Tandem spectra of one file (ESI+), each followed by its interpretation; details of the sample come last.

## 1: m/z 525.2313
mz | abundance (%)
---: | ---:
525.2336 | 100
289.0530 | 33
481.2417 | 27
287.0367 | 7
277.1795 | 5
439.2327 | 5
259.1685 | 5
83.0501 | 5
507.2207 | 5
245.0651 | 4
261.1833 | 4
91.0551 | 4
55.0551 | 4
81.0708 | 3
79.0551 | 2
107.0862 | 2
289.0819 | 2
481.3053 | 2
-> Ion C24H38NaO11+, likely [M+Na]+ of C24H38O11; structure open. CE 27.5.
Peak assignments: m/z 525.2336 C24H38NaO11+ (precursor) | m/z 507.2207 C24H36NaO10+ (loss of H2O) | m/z 481.2417 C23H38NaO9+ (loss of CO2) | m/z 439.2327 C21H36NaO8+ (loss of C3H2O3) | m/z 289.0530 C9H14NaO9+ | m/z 261.1833 C15H26NaO2+ | m/z 259.1685 C15H24NaO2+ | m/z 107.0862 C8H11+ | m/z 91.0551 C7H7+ | m/z 83.0501 C5H7O+ | m/z 81.0708 C6H9+ | m/z 79.0551 C6H7+ | m/z 55.0551 C4H7+

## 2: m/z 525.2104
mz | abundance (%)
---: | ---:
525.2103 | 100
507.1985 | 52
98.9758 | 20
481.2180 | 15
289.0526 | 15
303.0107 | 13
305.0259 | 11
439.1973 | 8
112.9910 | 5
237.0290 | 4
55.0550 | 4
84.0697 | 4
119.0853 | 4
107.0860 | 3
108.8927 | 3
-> Ion formula probably C27H34NaO9+. CE 27.5.

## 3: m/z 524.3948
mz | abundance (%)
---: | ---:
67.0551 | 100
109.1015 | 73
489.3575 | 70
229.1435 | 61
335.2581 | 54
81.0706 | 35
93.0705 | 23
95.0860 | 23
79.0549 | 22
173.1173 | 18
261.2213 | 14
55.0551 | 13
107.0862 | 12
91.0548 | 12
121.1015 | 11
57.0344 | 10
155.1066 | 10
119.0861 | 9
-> Ion formula probably C30H54NO6+. CE 27.5.
Peak assignments: m/z 489.3575 C30H49O5+ (loss of H2O + NH3) | m/z 335.2581 C21H35O3+ | m/z 261.2213 C18H29O+ | m/z 229.1435 C12H21O4+ | m/z 173.1173 C9H17O3+ | m/z 155.1066 C9H15O2+ | m/z 121.1015 C9H13+ | m/z 119.0861 C9H11+ | m/z 109.1015 C8H13+ | m/z 107.0862 C8H11+ | m/z 95.0860 C7H11+ | m/z 93.0705 C7H9+ | m/z 91.0548 C7H7+ | m/z 81.0706 C6H9+ | m/z 79.0549 C6H7+ | m/z 67.0551 C5H7+ | m/z 57.0344 C3H5O+ | m/z 55.0551 C4H7+

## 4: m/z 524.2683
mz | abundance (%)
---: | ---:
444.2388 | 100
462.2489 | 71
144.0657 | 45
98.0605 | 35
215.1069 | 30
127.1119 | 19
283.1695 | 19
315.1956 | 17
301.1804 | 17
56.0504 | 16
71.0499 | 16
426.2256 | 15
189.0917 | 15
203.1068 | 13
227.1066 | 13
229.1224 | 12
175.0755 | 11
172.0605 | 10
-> Ion formula probably C27H42NO7S+. CE 27.5.
Peak assignments: m/z 462.2489 C25H36NO7+ (loss of C2H6S) | m/z 444.2388 C25H34NO6+ (loss of C2H8OS) | m/z 315.1956 C20H27O3+ | m/z 301.1804 C19H25O3+ | m/z 283.1695 C19H23O2+ | m/z 229.1224 C15H17O2+ | m/z 227.1066 C15H15O2+ | m/z 215.1069 C14H15O2+ | m/z 203.1068 C13H15O2+ | m/z 189.0917 C12H13O2+ | m/z 175.0755 C11H11O2+ | m/z 172.0605 C7H10NO4+ | m/z 144.0657 C6H10NO3+ | m/z 127.1119 C8H15O+ | m/z 98.0605 C5H8NO+ | m/z 71.0499 C4H7O+ | m/z 56.0504 C3H6N+

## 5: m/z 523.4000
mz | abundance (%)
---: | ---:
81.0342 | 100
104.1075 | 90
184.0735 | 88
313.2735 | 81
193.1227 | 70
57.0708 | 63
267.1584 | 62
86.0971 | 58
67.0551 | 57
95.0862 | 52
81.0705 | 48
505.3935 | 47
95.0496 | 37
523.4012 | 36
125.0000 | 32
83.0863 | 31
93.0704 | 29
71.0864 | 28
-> By mass alone: 104.1075 C5H14NO+, 95.0862 C7H11+, 95.0496 C6H7O+, 93.0704 C7H9+, 86.0971 C5H12N+, 81.0705 C6H9+, 81.0342 C5H5O+. Commonly read as 104.1075 (choline), though other structures fit. CE 27.5.

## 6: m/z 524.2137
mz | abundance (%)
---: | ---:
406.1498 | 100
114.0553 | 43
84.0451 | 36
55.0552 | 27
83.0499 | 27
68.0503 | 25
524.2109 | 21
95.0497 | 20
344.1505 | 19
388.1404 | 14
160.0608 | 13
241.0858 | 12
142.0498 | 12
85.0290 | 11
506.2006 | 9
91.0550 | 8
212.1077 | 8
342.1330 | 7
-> Ion formula probably C25H34NO11+. CE 27.5.
Peak assignments: m/z 524.2109 C25H34NO11+ (precursor) | m/z 406.1498 C20H24NO8+ | m/z 388.1404 C20H22NO7+ | m/z 344.1505 C19H22NO5+ | m/z 241.0858 C15H13O3+ | m/z 212.1077 C14H14NO+ | m/z 160.0608 C6H10NO4+ | m/z 142.0498 C6H8NO3+ | m/z 114.0553 C5H8NO2+ | m/z 95.0497 C6H7O+ | m/z 91.0550 C7H7+ | m/z 85.0290 C4H5O2+ | m/z 84.0451 C4H6NO+ | m/z 83.0499 C5H7O+ | m/z 68.0503 C4H6N+ | m/z 55.0552 C4H7+

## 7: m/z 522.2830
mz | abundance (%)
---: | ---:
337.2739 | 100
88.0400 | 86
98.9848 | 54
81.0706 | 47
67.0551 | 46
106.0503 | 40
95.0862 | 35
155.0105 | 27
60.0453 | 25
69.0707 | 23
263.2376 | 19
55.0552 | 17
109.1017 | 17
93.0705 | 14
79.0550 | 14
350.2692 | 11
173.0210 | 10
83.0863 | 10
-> A weak lead: LPS 18:2, C24H44NO9P, [M+H]+. CE 27.5.
Peak assignments: m/z 350.2692 C21H36NO3+ | m/z 337.2739 C21H37O3+ | m/z 263.2376 C18H31O+ | m/z 173.0210 C3H10O6P+ | m/z 155.0105 C3H8O5P+ | m/z 109.1017 C8H13+ | m/z 106.0503 C3H8NO3+ | m/z 98.9848 H4O4P+ | m/z 95.0862 C7H11+ | m/z 93.0705 C7H9+ | m/z 88.0400 C3H6NO2+ | m/z 83.0863 C6H11+ | m/z 81.0706 C6H9+ | m/z 79.0550 C6H7+ | m/z 69.0707 C5H9+ | m/z 67.0551 C5H7+ | m/z 60.0453 C2H6NO+ | m/z 55.0552 C4H7+

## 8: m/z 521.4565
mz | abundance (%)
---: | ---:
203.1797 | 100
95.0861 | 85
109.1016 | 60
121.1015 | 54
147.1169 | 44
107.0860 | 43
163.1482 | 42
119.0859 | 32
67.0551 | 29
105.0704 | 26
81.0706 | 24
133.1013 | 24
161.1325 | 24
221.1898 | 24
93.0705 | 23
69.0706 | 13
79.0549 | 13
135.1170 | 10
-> Ion formula probably C33H61O4+. CE 27.5.
Peak assignments: m/z 221.1898 C15H25O+ | m/z 203.1797 C15H23+ | m/z 163.1482 C12H19+ | m/z 161.1325 C12H17+ | m/z 147.1169 C11H15+ | m/z 135.1170 C10H15+ | m/z 133.1013 C10H13+ | m/z 121.1015 C9H13+ | m/z 119.0859 C9H11+ | m/z 109.1016 C8H13+ | m/z 107.0860 C8H11+ | m/z 105.0704 C8H9+ | m/z 95.0861 C7H11+ | m/z 93.0705 C7H9+ | m/z 81.0706 C6H9+ | m/z 79.0549 C6H7+ | m/z 69.0706 C5H9+ | m/z 67.0551 C5H7+

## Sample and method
Species named by the depositors: Helianthus annuus
Acquired on: Q Exactive
Data set: Reference metabolome of Helianthus annuus, several tissues, redundant spectra removed
